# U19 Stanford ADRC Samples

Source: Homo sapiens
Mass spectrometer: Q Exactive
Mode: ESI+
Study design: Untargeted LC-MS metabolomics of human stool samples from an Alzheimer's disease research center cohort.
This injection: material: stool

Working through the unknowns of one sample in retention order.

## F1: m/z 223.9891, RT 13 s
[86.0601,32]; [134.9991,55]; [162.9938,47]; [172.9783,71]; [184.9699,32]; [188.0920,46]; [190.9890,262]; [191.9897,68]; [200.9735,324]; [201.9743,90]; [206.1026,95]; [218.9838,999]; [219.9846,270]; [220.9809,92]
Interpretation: Likely metal adduct ion.

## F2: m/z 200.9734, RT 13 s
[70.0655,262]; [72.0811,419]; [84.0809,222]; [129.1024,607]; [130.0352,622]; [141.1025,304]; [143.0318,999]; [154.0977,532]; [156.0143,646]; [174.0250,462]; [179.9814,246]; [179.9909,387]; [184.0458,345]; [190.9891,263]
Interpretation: No confident formula. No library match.

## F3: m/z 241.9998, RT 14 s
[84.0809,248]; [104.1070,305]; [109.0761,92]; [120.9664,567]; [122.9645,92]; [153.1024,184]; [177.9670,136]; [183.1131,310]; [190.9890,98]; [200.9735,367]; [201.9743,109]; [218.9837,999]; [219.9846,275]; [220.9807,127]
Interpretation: Likely inorganic or metal-containing ion.
